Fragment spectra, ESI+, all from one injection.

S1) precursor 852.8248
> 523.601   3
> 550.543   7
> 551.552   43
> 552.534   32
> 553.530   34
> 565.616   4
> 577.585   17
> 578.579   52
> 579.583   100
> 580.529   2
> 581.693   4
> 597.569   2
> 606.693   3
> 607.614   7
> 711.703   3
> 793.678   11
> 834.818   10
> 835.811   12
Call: Best ion formula, uncertain: C54H108NO5+. What was isolated is the M+2 isotope of that ion. It comes off at 72.8 min.

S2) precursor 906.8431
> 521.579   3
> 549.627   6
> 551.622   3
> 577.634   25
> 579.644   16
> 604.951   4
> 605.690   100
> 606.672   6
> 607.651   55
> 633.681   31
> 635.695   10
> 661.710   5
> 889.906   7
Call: Best ion formula, uncertain: C57H112NO6+. A better scan would help confirm this. It comes off at 72.9 min.

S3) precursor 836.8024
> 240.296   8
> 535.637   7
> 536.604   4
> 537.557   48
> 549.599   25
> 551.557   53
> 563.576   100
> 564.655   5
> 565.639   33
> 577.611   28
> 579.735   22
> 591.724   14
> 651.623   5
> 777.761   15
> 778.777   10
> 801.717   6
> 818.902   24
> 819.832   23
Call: Best ion formula, uncertain: C53H106NO5+. It comes off at 72.9 min.

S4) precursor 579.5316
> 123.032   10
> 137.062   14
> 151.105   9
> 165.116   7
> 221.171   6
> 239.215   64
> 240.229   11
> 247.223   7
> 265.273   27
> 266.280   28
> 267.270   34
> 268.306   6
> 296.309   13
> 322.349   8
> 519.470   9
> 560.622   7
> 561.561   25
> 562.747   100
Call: Composition C37H71O4+; not identified further. A better scan would help confirm this. It comes off at 72.9 min.

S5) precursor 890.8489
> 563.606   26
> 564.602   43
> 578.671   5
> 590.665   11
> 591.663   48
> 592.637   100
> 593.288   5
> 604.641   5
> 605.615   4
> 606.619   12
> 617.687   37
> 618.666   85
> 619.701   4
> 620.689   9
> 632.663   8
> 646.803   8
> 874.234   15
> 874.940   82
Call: Best ion formula, uncertain: C57H112NO5+. It comes off at 73.0 min.

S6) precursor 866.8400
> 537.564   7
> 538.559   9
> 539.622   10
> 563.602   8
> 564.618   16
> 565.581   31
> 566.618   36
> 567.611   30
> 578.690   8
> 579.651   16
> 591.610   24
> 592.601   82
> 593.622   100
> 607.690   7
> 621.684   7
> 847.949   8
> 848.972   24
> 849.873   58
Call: Best ion formula, uncertain: C55H110NO5+. What was isolated is the M+2 isotope of that ion. It comes off at 73.0 min.

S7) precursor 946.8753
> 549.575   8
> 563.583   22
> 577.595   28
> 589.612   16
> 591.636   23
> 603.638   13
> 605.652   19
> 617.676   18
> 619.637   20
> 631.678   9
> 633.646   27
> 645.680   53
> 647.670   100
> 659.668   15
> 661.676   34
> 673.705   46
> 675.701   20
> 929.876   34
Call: Composition C60H116NO6+; not identified further. It comes off at 73.0 min.

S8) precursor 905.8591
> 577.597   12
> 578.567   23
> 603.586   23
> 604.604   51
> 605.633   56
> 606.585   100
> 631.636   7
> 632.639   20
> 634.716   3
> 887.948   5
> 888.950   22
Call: Best ion formula, uncertain: C57H113N2O5+. A better scan would help confirm this. It comes off at 73.0 min.

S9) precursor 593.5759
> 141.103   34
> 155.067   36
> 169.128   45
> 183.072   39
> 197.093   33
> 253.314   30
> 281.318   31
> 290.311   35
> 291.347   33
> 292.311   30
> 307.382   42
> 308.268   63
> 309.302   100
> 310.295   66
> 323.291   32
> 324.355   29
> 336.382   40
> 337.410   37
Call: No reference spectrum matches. No formula scored well. By mass alone: 141.103 C7H13N2O+. It comes off at 73.0 min.

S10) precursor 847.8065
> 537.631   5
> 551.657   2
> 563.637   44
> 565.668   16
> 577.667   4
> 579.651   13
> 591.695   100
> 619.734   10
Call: Best ion formula, uncertain: C55H107O5+. A better scan would help confirm this. Much of the strong signal is not assigned to this ion. It comes off at 73.0 min.

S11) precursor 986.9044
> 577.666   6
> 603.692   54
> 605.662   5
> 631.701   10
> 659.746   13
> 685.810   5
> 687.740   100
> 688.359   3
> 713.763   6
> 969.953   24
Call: Best ion formula, uncertain: C63H120NO6+. A better scan would help confirm this. It comes off at 73.1 min.

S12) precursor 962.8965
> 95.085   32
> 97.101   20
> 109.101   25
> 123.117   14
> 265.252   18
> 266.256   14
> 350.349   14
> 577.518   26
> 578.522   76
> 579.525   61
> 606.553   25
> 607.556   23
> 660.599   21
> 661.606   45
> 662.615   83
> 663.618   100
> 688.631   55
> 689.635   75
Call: Best ion formula, uncertain: C61H118NO6+. What was isolated is the M+2 isotope of that ion. It comes off at 73.1 min.

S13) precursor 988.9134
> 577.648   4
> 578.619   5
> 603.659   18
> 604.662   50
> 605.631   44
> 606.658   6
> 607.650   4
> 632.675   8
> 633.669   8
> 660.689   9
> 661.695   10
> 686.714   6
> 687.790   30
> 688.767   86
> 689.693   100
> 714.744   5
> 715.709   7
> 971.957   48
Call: Composition C63H120NO6+; not identified further. What was isolated is the M+2 isotope of that ion. It comes off at 73.2 min.

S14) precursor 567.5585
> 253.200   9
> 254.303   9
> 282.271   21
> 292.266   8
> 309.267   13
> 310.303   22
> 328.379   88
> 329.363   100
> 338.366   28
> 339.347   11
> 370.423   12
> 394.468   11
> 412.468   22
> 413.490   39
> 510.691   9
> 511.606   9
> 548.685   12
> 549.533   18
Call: Best ion formula, uncertain: C39H71N2+. A better scan would help confirm this. It comes off at 73.2 min.

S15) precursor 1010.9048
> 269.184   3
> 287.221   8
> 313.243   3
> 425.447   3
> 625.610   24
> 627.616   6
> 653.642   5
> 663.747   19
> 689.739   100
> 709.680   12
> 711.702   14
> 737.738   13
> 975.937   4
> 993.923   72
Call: Best ion formula, uncertain: C65H120NO6+. A better scan would help confirm this. It comes off at 73.2 min.
Fragment ions: 287.221: C16H31O4+; 625.610: C40H81O4+; 653.642: C42H85O4+; 711.702: C49H91O2+; 737.738: C48H97O4+

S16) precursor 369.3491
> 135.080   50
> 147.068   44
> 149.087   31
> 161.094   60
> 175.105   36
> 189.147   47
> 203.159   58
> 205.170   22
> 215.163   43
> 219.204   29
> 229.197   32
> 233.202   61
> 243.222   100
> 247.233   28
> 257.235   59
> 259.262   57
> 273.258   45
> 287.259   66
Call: Composition C27H45+; not identified further. A better scan would help confirm this. Much of the strong signal is not assigned to this ion. It comes off at 73.2 min.

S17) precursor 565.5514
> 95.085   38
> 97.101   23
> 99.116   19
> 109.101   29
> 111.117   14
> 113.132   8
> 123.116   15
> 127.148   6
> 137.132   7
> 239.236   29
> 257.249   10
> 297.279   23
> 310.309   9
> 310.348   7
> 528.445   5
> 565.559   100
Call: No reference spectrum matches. Formula candidates: C37H73O3+ (score 0.82, explains 81%). Top candidate: [M+H]+ of C37H72O3. Under C37H73O3+: fragments: 297.279 C19H37O2+, 239.236 C16H31O+, 137.132 C10H17+, 127.148 C9H19+, 123.116 C9H15+, 113.132 C8H17+, 111.117 C8H15+, 109.101 C8H13+, 99.116 C7H15+, 97.101 C7H13+, 95.085 C7H11+. It comes off at 73.2 min.

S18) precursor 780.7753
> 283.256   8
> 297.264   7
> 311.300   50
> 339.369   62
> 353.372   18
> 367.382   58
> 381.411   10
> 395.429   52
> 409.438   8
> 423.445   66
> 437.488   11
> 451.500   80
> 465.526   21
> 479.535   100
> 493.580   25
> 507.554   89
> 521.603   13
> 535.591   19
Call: Best ion formula, uncertain: C50H102NO4+. A better scan would help confirm this. It comes off at 73.2 min.

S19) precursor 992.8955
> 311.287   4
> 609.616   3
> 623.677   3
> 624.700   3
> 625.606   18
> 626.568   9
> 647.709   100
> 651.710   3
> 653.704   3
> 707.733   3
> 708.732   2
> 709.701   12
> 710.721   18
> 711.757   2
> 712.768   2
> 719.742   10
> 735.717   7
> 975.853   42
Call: Best ion formula, uncertain: C65H118NO5+. A better scan would help confirm this. It comes off at 73.3 min.

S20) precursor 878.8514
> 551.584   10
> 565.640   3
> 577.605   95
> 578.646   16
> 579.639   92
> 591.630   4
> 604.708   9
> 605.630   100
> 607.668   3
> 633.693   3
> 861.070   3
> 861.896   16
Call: Best ion formula, uncertain: C56H112NO5+. A better scan would help confirm this. It comes off at 73.3 min.

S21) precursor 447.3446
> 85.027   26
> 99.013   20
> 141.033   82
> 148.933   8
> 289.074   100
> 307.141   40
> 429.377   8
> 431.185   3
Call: Best ion formula, uncertain: C28H47O4+. A better scan would help confirm this. Much of the strong signal is not assigned to this ion. It comes off at 73.3 min.

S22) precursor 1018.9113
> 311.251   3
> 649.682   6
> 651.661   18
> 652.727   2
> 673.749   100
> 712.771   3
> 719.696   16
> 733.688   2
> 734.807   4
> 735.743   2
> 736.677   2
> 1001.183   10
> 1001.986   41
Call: Best ion formula, uncertain: C67H120NO5+. A better scan would help confirm this. It comes off at 73.3 min.

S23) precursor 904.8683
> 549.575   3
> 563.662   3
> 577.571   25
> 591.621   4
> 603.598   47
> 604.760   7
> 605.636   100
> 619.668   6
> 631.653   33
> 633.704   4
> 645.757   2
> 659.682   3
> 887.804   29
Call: Best ion formula, uncertain: C58H114NO5+. A better scan would help confirm this. It comes off at 73.4 min.

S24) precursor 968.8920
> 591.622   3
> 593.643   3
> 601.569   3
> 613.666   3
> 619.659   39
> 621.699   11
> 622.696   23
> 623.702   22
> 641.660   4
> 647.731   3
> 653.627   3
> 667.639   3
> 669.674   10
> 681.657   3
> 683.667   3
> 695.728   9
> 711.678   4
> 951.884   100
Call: Best ion formula, uncertain: C63H118NO5+. A better scan would help confirm this. It comes off at 73.4 min.

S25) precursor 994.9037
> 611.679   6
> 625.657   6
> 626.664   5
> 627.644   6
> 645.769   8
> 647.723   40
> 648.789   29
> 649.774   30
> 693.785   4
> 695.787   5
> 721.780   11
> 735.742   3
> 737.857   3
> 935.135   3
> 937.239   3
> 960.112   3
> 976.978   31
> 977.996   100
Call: Best ion formula, uncertain: C65H118NO5+. What was isolated is the M+2 isotope of that ion. It comes off at 73.4 min.

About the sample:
Species: Homo sapiens
Mass spectrometer: LTQ Orbitrap Velos
Study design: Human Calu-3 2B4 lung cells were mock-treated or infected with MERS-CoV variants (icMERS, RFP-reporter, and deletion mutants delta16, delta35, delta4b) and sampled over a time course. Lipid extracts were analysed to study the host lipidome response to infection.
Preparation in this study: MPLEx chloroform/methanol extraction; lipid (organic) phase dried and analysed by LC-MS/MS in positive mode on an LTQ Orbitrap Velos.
Time: 18 hours
Treatment: MERS-CoV delta16 mutant infection
Material: Calu-3 2B4 cells
Method: lipidomics, positive mode
Project: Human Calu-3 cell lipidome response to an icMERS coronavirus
